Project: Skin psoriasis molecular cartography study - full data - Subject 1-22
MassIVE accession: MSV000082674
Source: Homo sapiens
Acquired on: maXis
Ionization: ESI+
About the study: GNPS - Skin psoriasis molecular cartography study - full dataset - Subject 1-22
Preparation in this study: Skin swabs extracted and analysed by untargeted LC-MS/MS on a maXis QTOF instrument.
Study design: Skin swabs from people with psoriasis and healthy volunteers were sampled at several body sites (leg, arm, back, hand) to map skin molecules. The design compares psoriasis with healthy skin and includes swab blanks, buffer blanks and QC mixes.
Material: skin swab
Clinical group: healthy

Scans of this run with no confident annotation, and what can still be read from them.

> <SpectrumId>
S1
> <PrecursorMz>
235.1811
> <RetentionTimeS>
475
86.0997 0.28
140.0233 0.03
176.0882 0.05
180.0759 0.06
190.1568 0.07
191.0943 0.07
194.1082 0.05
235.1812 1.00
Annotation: Ion formula probably C14H23N2O+.

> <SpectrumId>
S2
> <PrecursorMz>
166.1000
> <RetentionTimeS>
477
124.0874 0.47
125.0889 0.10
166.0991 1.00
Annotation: Ion formula probably C6H17NO2P+. This scan alone may not settle the call.

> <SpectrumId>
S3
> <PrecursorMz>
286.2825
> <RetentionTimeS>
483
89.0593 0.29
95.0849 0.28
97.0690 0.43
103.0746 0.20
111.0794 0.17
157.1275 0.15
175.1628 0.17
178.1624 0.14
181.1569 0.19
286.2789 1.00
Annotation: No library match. No formula scored well.

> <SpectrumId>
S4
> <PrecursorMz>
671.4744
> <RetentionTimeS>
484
125.0932 0.17
189.1120 0.30 = C9H17O4+
227.1292 0.94 = C12H19O4+
397.2213 1.00 = C21H33O7+
398.2247 0.15
415.2355 0.68 = C21H35O8+
416.2372 0.28
483.3665 0.52 = C28H51O6+
484.3783 0.17
653.4644 0.58 = C37H65O9+
Annotation: Ion formula probably C37H67O10+.

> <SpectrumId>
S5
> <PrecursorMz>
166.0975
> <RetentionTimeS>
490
98.0683 0.04
107.0652 0.02
124.0876 0.23 = C6H10N3+
138.9901 0.02
151.0482 0.05
166.0979 1.00 = C8H12N3O+ precursor
Annotation: C8H12N3O+; most likely C8H11N3O as [M+H]+. No structure assigned.
Candidates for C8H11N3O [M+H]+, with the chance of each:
- CC(=O)Nc1nc(N)ccc1C (in silico): 10%
- CC(=O)Nc1cc(C)cc(N)n1 (in silico): 3%
- CC(=O)Nc1ccc(C)c(N)n1 (in silico): 3%
- none of these: 84%

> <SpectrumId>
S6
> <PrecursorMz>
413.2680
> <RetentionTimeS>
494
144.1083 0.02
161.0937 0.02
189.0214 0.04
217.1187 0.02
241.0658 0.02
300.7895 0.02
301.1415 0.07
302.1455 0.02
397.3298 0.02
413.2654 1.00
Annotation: Tentatively Diisooctyl phthalate, CC(C)CCCCCOC(=O)c1ccccc1C(=O)OCCCCCC(C)C or a related isomer (C24H38O4, [M+Na]+).

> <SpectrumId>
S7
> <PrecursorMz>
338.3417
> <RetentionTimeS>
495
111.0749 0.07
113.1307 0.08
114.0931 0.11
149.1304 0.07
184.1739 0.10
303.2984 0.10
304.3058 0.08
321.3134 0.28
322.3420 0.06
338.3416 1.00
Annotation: Tentatively the lipid FA 22:1 amide (C22H43NO, [M+H]+).

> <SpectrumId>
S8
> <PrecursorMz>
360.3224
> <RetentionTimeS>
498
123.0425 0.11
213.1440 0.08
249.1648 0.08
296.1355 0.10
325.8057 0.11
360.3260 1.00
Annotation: Ion formula C22H43NNaO+; adduct and structure open. This ion alone may not settle the call.
